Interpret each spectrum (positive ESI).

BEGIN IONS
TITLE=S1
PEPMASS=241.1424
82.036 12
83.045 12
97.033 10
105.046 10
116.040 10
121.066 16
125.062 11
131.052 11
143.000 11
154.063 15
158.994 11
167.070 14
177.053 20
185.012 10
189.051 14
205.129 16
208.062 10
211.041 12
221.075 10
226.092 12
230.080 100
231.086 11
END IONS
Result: Tentative composition C13H21O4+. Another ion of the same compound would help confirm this. Much of the strong signal is not assigned to this ion. RT = 116 s

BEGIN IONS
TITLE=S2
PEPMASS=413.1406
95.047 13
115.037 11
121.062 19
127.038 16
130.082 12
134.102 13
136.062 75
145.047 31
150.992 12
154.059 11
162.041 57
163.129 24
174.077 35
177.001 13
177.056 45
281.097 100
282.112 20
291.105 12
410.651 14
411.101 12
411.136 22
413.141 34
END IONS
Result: Tentatively N6-Threonylcarbamoyladenosine, CC(O)C(NC(=O)Nc1ncnc2c1ncn2C1OC(CO)C(O)C1O)C(=O)O (C15H20N6O8, [M+H]+). Estimated probability 0.60. RT = 89 s.
Peak assignments: 121.062: C3H9N2O3+ | 127.038: C6H7O3+ | 413.141: C15H21N6O8+ precursor
Structure candidates for C15H20N6O8 [M+H]+, most likely first: N6-Threonylcarbamoyladenosine, CC(O)C(NC(=O)Nc1ncnc2c1ncn2C1OC(CO)C(O)C1O)C(=O)O (60%) | CC(O)C(NC(=O)Nc1ncnc2c1ncn2C1(O)COC(CO)C1O)C(=O)O (3%) | none of these (37%)

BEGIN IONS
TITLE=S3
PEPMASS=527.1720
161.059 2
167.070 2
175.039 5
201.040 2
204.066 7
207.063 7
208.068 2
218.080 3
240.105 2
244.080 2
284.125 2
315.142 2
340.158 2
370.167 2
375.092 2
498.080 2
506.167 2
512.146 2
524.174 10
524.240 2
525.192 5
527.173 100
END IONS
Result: Tentative composition C22H32NaO13+. Another ion of the same compound would help confirm this. RT = 123 s

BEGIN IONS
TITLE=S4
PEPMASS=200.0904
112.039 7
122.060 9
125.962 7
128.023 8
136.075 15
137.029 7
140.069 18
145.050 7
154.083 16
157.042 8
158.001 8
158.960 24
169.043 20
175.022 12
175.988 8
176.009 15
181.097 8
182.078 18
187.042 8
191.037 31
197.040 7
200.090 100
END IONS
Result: Tentative composition C9H14NO4+. A better scan would help confirm this. RT = 63 s

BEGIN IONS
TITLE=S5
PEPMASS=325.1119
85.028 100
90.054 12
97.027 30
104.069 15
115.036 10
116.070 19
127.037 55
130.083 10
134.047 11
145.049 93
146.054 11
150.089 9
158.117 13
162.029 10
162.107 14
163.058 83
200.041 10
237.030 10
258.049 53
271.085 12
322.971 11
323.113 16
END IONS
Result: The ion is C12H21O10+. RT = 19 s

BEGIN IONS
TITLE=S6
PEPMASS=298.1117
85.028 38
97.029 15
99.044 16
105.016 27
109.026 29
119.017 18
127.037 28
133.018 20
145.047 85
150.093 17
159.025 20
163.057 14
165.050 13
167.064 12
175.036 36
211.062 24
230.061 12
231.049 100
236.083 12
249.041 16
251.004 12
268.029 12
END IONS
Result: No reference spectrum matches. No formula scored well. RT = 34 s

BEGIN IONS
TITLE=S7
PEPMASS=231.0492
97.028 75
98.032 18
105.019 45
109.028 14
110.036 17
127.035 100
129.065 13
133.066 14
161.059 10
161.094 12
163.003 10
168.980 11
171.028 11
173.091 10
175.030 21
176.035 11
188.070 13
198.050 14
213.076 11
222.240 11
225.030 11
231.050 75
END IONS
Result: Tentative composition C9H11O7+. A better scan would help confirm this. RT = 120 s

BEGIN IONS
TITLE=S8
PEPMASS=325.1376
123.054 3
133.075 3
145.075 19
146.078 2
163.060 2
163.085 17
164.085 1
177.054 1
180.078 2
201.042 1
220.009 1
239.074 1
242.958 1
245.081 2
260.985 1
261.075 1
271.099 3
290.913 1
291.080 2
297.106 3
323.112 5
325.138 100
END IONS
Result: Likely formula C15H20N2O6 ([M+H]+, ion C15H21N2O6+). A better scan would help confirm this. Estimated probability 0.85. RT = 53 s.
Peak assignments: 123.054: C6H7N2O+ | 133.075: C8H9N2+ | 145.075: C9H9N2+ | 163.060: C6H11O5+ | 163.085: C9H11N2O+ | 177.054: C10H9O3+ | 245.081: C14H13O4+ (CH8N2O2 lost) | 261.075: C14H13O5+ (CH8N2O lost) | 297.106: C13H17N2O6+ (C2H4 lost) | 325.138: C15H21N2O6+ precursor
Structure candidates for C15H20N2O6 [M+H]+, most likely first: Cc1ccc2nc(COC3OC(CO)C(O)C(O)C3O)[nH]c2c1 (in silico) (11%) | none of these (89%)

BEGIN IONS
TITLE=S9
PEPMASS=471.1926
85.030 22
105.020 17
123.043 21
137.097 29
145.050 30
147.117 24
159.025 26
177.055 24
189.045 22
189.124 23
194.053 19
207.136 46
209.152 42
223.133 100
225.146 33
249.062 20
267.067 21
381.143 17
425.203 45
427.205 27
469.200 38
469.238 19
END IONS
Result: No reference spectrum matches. No formula scored well. Precursor loses CO2 to 427.205. Fragments with one fitting formula: 147.117 C11H15+, 137.097 C9H13O+. RT = 154 s

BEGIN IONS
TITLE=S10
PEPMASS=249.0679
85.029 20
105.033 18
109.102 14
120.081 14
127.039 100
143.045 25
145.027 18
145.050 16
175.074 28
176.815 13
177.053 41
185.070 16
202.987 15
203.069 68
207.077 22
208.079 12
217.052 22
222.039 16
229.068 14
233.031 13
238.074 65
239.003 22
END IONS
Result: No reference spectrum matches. No formula scored well. Fragments with one fitting formula: 120.081 C8H10N+, 85.029 C4H5O2+. RT = 89 s

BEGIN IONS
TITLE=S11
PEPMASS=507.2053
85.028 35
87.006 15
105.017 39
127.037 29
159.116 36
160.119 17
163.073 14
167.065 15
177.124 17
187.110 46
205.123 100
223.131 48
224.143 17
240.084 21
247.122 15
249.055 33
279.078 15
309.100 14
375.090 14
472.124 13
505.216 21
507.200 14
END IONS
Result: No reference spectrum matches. No formula scored well. Fragments with one fitting formula: 105.017 C3H5O4+, 87.006 C3H3O3+. RT = 97 s

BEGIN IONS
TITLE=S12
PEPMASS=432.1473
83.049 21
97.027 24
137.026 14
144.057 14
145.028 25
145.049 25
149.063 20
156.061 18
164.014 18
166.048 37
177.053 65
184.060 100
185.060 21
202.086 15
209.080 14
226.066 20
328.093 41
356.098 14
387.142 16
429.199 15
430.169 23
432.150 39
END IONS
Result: Tentative composition C18H26NO11+. A better scan would help confirm this. Estimated probability 0.67. RT = 98 s.
Peak assignments: 83.049: C5H7O+ | 145.028: C9H5O2+ | 145.049: C6H9O4+ | 166.048: C8H8NO3+ | 177.053: C10H9O3+ | 184.060: C8H10NO4+ | 185.060: C12H9O2+ | 202.086: C12H12NO2+ | 209.080: C11H13O4+ | 356.098: C15H18NO9+ (C3H8O2 lost) | 432.150: C18H26NO11+ precursor

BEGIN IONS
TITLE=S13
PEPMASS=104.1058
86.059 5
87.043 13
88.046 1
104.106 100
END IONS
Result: Tentative composition C5H14NO+. RT = 17 s

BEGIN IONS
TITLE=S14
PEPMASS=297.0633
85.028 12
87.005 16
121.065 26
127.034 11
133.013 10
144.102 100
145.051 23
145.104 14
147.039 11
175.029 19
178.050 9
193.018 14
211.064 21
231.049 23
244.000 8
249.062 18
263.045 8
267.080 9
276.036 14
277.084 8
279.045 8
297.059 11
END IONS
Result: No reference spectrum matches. No formula scored well. Precursor loses CH4S to 249.062, C3H2O3 to 211.064. RT = 32 s

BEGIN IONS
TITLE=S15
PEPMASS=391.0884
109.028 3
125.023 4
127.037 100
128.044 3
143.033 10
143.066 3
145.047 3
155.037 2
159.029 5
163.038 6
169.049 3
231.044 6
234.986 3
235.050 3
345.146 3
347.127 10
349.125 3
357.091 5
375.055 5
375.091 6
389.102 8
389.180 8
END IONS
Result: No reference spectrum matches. Formula candidates: C16H15N4O8+ (72% of fragment height). RT = 66 s

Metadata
Sample origin: Citrus sinensis
MS platform: maXis 4G
Preparation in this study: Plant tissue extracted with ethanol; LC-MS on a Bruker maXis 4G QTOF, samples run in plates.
Hlb disease rating: 4
Genotype: rootstock: Cleopatra Mandarin
Material: Leaf
Strain: Temple
Study: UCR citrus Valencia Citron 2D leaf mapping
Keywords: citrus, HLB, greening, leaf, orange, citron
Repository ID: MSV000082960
